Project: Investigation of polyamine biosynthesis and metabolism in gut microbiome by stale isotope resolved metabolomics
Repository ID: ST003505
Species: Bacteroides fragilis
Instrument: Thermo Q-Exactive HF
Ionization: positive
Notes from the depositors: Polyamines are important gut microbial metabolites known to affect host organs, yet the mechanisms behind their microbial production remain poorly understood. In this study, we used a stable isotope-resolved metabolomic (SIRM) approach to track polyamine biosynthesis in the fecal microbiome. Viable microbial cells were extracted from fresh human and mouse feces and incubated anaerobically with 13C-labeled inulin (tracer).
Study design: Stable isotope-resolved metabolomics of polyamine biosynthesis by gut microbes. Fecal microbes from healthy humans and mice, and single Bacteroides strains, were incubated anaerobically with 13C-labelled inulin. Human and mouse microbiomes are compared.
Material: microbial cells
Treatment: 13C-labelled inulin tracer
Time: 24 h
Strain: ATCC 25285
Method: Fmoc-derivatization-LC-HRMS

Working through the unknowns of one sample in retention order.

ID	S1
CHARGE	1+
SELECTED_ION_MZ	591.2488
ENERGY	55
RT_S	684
m/z 180.0889 intensiteit 7
m/z 179.0858 intensiteit 100 <C14H11+>
m/z 178.0779 intensiteit 48 <C14H10+•>
m/z 128.0707 intensiteit 3
m/z 84.0814 intensiteit 26 <C5H10N+>
END
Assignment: Best ion formula, uncertain: C36H35N2O6+.

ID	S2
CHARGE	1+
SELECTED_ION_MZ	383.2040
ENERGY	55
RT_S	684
m/z 376.0838 intensiteit 4
m/z 333.6695 intensiteit 4
m/z 306.1283 intensiteit 4
m/z 305.9575 intensiteit 5
m/z 223.1727 intensiteit 5
m/z 188.8921 intensiteit 4
m/z 180.0891 intensiteit 14
m/z 179.0860 intensiteit 100 <C14H11+>
m/z 178.0780 intensiteit 38 <C14H10+•>
m/z 165.0701 intensiteit 6 <C13H9+>
m/z 156.0809 intensiteit 9
m/z 144.0810 intensiteit 19
m/z 95.9500 intensiteit 4
m/z 95.0860 intensiteit 4
m/z 81.0704 intensiteit 5 <C6H9+>
m/z 76.0752 intensiteit 4
m/z 76.0402 intensiteit 4
m/z 67.0551 intensiteit 4 <C5H7+>
END
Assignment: [M+Na]+ of C18H32O7, probably Tributyl citrate, CCCCOC(=O)CC(O)(CC(=O)OCCCC)C(=O)OCCCC. Another ion of the same compound would help confirm this.

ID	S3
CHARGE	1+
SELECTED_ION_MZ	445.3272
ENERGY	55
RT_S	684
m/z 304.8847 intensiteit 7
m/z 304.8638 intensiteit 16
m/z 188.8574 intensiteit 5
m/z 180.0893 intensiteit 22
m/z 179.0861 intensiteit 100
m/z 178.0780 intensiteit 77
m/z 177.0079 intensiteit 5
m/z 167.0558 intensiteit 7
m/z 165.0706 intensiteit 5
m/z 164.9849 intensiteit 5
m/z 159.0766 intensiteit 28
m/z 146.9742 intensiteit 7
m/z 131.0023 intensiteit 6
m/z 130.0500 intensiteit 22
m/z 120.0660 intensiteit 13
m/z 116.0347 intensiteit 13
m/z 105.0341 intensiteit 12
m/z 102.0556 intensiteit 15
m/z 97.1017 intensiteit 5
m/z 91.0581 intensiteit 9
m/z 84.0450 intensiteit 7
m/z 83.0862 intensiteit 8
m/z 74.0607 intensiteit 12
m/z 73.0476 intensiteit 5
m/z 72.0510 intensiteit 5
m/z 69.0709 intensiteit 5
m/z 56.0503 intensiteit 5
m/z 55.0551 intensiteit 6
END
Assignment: By mass alone: 130.0500 C5H8NO3+, 120.0660 C4H10NO3+, 116.0347 C4H6NO3+, 102.0556 C4H8NO2+, 97.1017 C7H13+, 84.0450 C4H6NO+, 83.0862 C6H11+, 74.0607 C3H8NO+.

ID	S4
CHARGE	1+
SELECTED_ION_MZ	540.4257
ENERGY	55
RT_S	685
m/z 375.8624 intensiteit 4
m/z 340.3206 intensiteit 8
m/z 304.8851 intensiteit 6
m/z 304.8639 intensiteit 16
m/z 287.9556 intensiteit 4
m/z 284.2664 intensiteit 7
m/z 283.2635 intensiteit 100 <C18H35O2+>
m/z 273.0429 intensiteit 5
m/z 218.2091 intensiteit 4
m/z 188.9329 intensiteit 4
m/z 181.7909 intensiteit 4
m/z 180.0889 intensiteit 7
m/z 179.0862 intensiteit 35 <C14H11+>
m/z 178.0779 intensiteit 24 <C14H10+•>
m/z 144.0092 intensiteit 4
m/z 128.1073 intensiteit 6 <C7H14NO+>
m/z 123.1171 intensiteit 28 <C9H15+>
m/z 102.0919 intensiteit 67 <C5H12NO+>
m/z 95.0861 intensiteit 14 <C7H11+>
m/z 85.1021 intensiteit 4 <C6H13+>
m/z 84.0815 intensiteit 27 <C5H10N+>
m/z 81.0706 intensiteit 42 <C6H9+>
m/z 71.0862 intensiteit 8 <C5H11+>
m/z 70.9394 intensiteit 5
m/z 70.0660 intensiteit 4 <C4H8N+>
m/z 68.0696 intensiteit 5
m/z 67.0550 intensiteit 4 <C5H7+>
m/z 57.0707 intensiteit 13 <C4H9+>
END
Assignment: Ion C31H58NO6+, likely [M+H]+ of C31H57NO6; structure open.
Possible structures for C31H57NO6 [M+H]+ (probability): CCCCCCCCCCCCCCCC(=O)OCCN1C(C)(C)CC(OC(=O)CCC(=O)O)CC1(C)C (in silico) 0.18 | other 0.82

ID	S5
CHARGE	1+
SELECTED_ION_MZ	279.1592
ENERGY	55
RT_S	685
m/z 175.0456 intensiteit 3
m/z 150.0268 intensiteit 4
m/z 149.0235 intensiteit 100 <C8H5O3+>
m/z 133.0347 intensiteit 3
m/z 121.0288 intensiteit 9 <C7H5O2+>
m/z 119.0859 intensiteit 2
m/z 110.0605 intensiteit 3
m/z 109.1016 intensiteit 2
m/z 109.0765 intensiteit 2
m/z 105.0703 intensiteit 2
m/z 95.0861 intensiteit 6 <C7H11+>
m/z 93.0704 intensiteit 2
m/z 91.0548 intensiteit 2
m/z 81.0706 intensiteit 7 <C6H9+>
m/z 79.0550 intensiteit 3
m/z 71.0863 intensiteit 4
m/z 69.0707 intensiteit 4
m/z 67.0550 intensiteit 6 <C5H7+>
m/z 57.0708 intensiteit 8 <C4H9+>
m/z 55.0551 intensiteit 2
END
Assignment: Ion C16H23O4+, likely [M+H]+ of C16H22O4; structure open.
Possible structures for C16H22O4 [M+H]+ (probability): Dibutyl phthalate, CCCCOC(=O)c1ccccc1C(=O)OCCCC 0.30 | Diisobutyl phthalate, CC(C)COC(=O)c1ccccc1C(=O)OCC(C)C 0.08 | other 0.62

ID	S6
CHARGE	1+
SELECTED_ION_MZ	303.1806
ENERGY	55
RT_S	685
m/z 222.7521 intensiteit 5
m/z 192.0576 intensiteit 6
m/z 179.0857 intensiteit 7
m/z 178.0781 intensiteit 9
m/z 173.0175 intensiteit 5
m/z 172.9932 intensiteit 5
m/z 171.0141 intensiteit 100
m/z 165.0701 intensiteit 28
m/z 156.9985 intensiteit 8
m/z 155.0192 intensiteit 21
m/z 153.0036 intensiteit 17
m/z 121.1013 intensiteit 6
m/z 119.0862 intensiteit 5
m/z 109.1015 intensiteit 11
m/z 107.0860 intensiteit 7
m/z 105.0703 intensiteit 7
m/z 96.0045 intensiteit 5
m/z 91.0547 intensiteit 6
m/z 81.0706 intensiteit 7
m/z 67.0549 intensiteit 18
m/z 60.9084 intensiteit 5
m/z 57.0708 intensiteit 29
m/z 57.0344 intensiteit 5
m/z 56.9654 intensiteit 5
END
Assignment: By mass alone: 121.1013 C9H13+, 109.1015 C8H13+, 107.0860 C8H11+, 91.0547 C7H7+, 81.0706 C6H9+, 67.0549 C5H7+.

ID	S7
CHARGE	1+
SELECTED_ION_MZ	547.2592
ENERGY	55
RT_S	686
m/z 485.0902 intensiteit 2
m/z 336.7459 intensiteit 2
m/z 307.1372 intensiteit 3
m/z 304.8806 intensiteit 3
m/z 304.8632 intensiteit 3
m/z 204.1503 intensiteit 3
m/z 204.1386 intensiteit 6 <C13H18NO+>
m/z 180.0894 intensiteit 6
m/z 179.0858 intensiteit 100 <C14H11+>
m/z 178.0779 intensiteit 45 <C14H10+•>
m/z 169.9898 intensiteit 2
m/z 164.9851 intensiteit 4
m/z 146.9741 intensiteit 8
m/z 132.9585 intensiteit 2
m/z 128.9636 intensiteit 3
m/z 86.0970 intensiteit 6 <C5H12N+>
m/z 69.0706 intensiteit 3
m/z 57.0708 intensiteit 2
END
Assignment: Ion C35H35N2O4+, likely [M+H]+ of C35H34N2O4; structure open.
Possible structures for C35H34N2O4 [M+H]+ (probability): O=C(NCCCCCNC(=O)OCC1c2ccccc2-c2ccccc21)OCC1c2ccccc2-c2ccccc21 (in silico) 0.22 | other 0.78

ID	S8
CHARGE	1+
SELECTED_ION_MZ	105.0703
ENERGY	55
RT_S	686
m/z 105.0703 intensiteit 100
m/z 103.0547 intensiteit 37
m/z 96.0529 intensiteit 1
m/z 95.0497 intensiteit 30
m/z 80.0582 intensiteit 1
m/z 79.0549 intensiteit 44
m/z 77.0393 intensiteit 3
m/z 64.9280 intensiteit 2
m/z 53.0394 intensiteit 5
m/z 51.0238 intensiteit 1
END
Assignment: Ion formula C8H9+; adduct and structure open.

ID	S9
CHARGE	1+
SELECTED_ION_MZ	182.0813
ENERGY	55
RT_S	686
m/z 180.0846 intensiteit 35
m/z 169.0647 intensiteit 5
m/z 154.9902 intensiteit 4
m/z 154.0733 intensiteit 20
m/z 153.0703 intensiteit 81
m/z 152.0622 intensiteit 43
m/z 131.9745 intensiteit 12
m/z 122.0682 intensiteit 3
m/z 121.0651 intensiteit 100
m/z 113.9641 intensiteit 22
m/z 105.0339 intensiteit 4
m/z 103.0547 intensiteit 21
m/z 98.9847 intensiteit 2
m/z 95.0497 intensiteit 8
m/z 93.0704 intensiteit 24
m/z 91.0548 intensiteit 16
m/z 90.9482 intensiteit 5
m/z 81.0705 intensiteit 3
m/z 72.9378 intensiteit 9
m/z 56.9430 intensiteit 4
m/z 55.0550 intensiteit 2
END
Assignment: Ion formula C9H12NO3+; adduct and structure open.

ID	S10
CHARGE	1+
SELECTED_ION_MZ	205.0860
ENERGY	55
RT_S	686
m/z 150.0268 intensiteit 5
m/z 149.0235 intensiteit 100 <C8H5O3+>
m/z 146.0602 intensiteit 5
m/z 144.0810 intensiteit 2
m/z 121.1016 intensiteit 2
m/z 121.0398 intensiteit 5
m/z 121.0287 intensiteit 26 <C7H5O2+>
m/z 118.0655 intensiteit 3
m/z 113.9641 intensiteit 4
m/z 111.0444 intensiteit 3
m/z 93.0704 intensiteit 2
m/z 93.0341 intensiteit 4 <C6H5O+>
m/z 65.0394 intensiteit 8 <C5H5+>
m/z 57.0707 intensiteit 5 <C4H9+>
END
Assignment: Tentatively Monobutyl phthalate, CCCCOC(=O)c1ccccc1C(=O)O (C12H14O4, [M+H-H2O]+).
Possible structures for C12H14O4 [M+H-H2O]+ (probability): Monobutyl phthalate, CCCCOC(=O)c1ccccc1C(=O)O 0.69 | other 0.31

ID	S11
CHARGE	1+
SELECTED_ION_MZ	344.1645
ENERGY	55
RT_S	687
m/z 304.8737 intensiteit 5
m/z 241.1474 intensiteit 3
m/z 208.0976 intensiteit 5
m/z 208.0871 intensiteit 3
m/z 196.1052 intensiteit 3
m/z 180.0891 intensiteit 7
m/z 179.0858 intensiteit 100 <C14H11+>
m/z 178.0778 intensiteit 60 <C14H10+•>
m/z 171.0141 intensiteit 16
m/z 166.0734 intensiteit 13
m/z 165.0700 intensiteit 54 <C13H9+>
m/z 155.0191 intensiteit 5
m/z 139.0027 intensiteit 7
m/z 120.0811 intensiteit 20 <C8H10N+>
m/z 105.0703 intensiteit 17 <C8H9+>
m/z 105.0342 intensiteit 3
m/z 95.0861 intensiteit 3
m/z 93.0704 intensiteit 5 <C7H9+>
m/z 81.0704 intensiteit 10 <C6H9+>
m/z 71.0439 intensiteit 2
m/z 69.0707 intensiteit 3
m/z 67.0549 intensiteit 4 <C5H7+>
m/z 57.0706 intensiteit 3
m/z 55.0550 intensiteit 4
END
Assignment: Ion C23H22NO2+, likely [M+H]+ of C23H21NO2; structure open.

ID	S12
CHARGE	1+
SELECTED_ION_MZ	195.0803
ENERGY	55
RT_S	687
m/z 195.0807 intensiteit 38 <C14H11O+ (precursor)>
m/z 180.0570 intensiteit 16 <C13H8O+•>
m/z 179.0861 intensiteit 7
m/z 178.0783 intensiteit 18 <C14H10+•>
m/z 177.0701 intensiteit 38 <C14H9+>
m/z 176.0622 intensiteit 10 <C14H8+•>
m/z 168.0892 intensiteit 8
m/z 167.0857 intensiteit 100 <C13H11+>
m/z 166.0782 intensiteit 10
m/z 165.0701 intensiteit 28 <C13H9+>
m/z 163.0759 intensiteit 4
m/z 152.0622 intensiteit 22 <C12H8+•>
m/z 135.1171 intensiteit 9
m/z 135.0442 intensiteit 30
m/z 121.1013 intensiteit 4
m/z 109.1015 intensiteit 4
m/z 107.0861 intensiteit 10
m/z 107.0495 intensiteit 8 <C7H7O+>
m/z 95.0862 intensiteit 10
m/z 93.0705 intensiteit 9
m/z 81.0705 intensiteit 7
m/z 79.0549 intensiteit 7 <C6H7+>
m/z 69.0707 intensiteit 6
m/z 67.0550 intensiteit 4
m/z 58.0660 intensiteit 5
m/z 57.0707 intensiteit 7
m/z 56.9656 intensiteit 13
m/z 55.0551 intensiteit 6
END
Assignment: Ion C14H11O+, likely [M+H]+ of C14H10O; structure open.
Possible structures for C14H10O [M+H]+ (probability): 9-phenanthrol, Oc1cc2ccccc2c2ccccc12 0.06 | 9,10-epoxy-9,10-dihydrophenanthrene, c1ccc2c(c1)-c1ccccc1C1OC21 0.04 | 1-Hydroxyphenanthrene, Oc1cccc2c1ccc1ccccc12 0.03 | other 0.87

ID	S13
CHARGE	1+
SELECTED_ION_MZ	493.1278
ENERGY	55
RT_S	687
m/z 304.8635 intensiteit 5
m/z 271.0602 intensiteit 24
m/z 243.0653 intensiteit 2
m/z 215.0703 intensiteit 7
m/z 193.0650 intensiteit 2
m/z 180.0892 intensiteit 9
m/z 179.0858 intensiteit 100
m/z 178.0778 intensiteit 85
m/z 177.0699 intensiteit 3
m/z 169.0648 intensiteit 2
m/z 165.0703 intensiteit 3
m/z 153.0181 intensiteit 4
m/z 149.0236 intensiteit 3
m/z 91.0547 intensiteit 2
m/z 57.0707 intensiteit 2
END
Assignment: Candidate ion formulas, none certain: C22H25N2O9S+ 0.38.

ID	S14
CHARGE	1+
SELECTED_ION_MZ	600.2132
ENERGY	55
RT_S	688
m/z 180.0891 intensiteit 6
m/z 179.0857 intensiteit 100 <C14H11+>
m/z 178.0778 intensiteit 64 <C14H10+•>
m/z 110.0717 intensiteit 10 <C5H8N3+>
END
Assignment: Best ion formula, uncertain: C36H30N3O6+.

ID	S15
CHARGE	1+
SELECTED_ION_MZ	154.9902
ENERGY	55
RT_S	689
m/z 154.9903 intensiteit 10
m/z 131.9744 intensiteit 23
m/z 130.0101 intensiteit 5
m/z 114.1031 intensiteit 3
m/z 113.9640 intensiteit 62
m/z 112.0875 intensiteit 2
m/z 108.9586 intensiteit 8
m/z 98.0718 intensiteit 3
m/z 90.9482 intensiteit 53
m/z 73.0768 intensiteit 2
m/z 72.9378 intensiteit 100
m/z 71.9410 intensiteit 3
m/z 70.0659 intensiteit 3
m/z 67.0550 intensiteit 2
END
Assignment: Reads as inorganic or metal-containing ion.

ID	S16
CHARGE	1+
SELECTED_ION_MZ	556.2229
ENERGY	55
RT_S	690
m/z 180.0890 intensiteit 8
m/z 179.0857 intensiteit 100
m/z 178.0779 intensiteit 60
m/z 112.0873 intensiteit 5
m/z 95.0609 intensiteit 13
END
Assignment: Candidate ion formulas, none certain: C25H28F2N9O4+ 0.86; C27H34N5O6S+ 0.14. Top candidate: [M+H]+ of C25H27F2N9O4. Assuming C25H28F2N9O4+: assigned ions: 178.0779 C9H9FN3+, 112.0873 C5H10N3+, 95.0609 C5H7N2+.

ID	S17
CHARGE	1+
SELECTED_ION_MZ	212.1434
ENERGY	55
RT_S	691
m/z 212.1434 intensiteit 100 <C15H18N+ (precursor)>
m/z 193.0649 intensiteit 4
m/z 184.0839 intensiteit 4
m/z 183.0807 intensiteit 7
m/z 180.0889 intensiteit 3
m/z 179.0859 intensiteit 16
m/z 178.0777 intensiteit 28
m/z 170.0965 intensiteit 43 <C12H12N+>
m/z 169.0888 intensiteit 18 <C12H11N+•>
m/z 168.0811 intensiteit 2
m/z 167.0380 intensiteit 3
m/z 166.0731 intensiteit 5
m/z 165.0700 intensiteit 18
m/z 153.0699 intensiteit 2
m/z 135.1044 intensiteit 19 <C9H13N+•>
m/z 134.0967 intensiteit 5 <C9H12N+>
m/z 124.0026 intensiteit 6
m/z 121.0844 intensiteit 4
m/z 120.0810 intensiteit 96 <C8H10N+>
m/z 119.0731 intensiteit 2
m/z 116.0054 intensiteit 7
m/z 114.9976 intensiteit 6
m/z 107.0000 intensiteit 6
m/z 93.0578 intensiteit 11 <C6H7N+•>
m/z 92.0500 intensiteit 15 <C6H6N+>
m/z 91.0547 intensiteit 2
m/z 81.0704 intensiteit 2
m/z 56.9657 intensiteit 5
END
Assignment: Tentatively N-phenyl-4-propan-2-ylaniline, CC(C)c1ccc(Nc2ccccc2)cc1 or a related isomer (C15H17N, [M+H]+). A better scan would help confirm this.
Possible structures for C15H17N [M+H]+ (probability): N-phenyl-4-propan-2-ylaniline, CC(C)c1ccc(Nc2ccccc2)cc1 0.40 | other 0.60

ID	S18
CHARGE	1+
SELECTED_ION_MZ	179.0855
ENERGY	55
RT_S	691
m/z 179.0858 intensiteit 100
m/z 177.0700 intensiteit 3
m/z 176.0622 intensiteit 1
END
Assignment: Ion formula C14H11+; adduct and structure open. Possibly formed in the source.

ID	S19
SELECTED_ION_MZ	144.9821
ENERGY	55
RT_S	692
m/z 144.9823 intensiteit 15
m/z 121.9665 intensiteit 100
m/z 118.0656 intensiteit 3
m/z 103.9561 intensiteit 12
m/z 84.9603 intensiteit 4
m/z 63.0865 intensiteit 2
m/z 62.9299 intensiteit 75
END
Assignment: Reads as inorganic or metal-containing ion.
